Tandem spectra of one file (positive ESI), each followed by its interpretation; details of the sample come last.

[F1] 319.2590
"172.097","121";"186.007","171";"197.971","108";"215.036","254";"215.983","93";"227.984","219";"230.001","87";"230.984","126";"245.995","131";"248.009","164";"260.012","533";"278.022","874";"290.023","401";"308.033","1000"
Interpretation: Unknown. Retention time: 12.6 min.

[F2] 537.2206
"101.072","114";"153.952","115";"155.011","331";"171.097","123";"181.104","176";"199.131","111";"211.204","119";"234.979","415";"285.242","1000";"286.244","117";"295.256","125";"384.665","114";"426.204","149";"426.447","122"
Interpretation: Low-mass fragments fit 101.072 C4H9N2O+. Retention time: 6.0 min.

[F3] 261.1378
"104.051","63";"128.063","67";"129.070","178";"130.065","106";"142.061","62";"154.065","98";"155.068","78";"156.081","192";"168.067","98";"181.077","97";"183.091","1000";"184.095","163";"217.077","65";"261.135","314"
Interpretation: [M+H]+ of C18H16N2; a weak lead is 2,5-dibenzylpyrazine, c1ccc(Cc2cnc(Cc3ccccc3)cn2)cc1 or something close to it. (p = 0.55). Retention time: 6.2 min.
Candidates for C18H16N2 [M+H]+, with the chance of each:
- 2,5-dibenzylpyrazine, c1ccc(Cc2cnc(Cc3ccccc3)cn2)cc1 (0.35)
- 4,6-dibenzylpyrimidine, c1ccc(Cc2cc(Cc3ccccc3)ncn2)cc1 (0.04)
- none of these (0.61)
Peak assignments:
- 129.070 = C10H9+
- 130.065 = C9H8N+
- 154.065 = C11H8N+
- 156.081 = C11H10N+
- 181.077 = C12H9N2+
- 183.091 = C12H11N2+
- 217.077 = C15H9N2+

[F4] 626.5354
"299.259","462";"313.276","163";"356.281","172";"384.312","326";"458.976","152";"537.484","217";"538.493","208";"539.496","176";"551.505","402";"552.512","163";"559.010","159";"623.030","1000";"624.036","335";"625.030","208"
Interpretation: Tentative composition C37H72NO6+. Much of the strong signal is not assigned to this ion. Retention time: 8.3 min.

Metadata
Source given for the study: environmental samples
Instrument: maXis
Preparation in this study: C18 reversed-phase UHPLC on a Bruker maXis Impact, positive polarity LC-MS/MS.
Material: bacterial isolate
Setting: cave
Data set: Cave Bacteria Metabolic Profiling
Keywords: Cave Bacteria
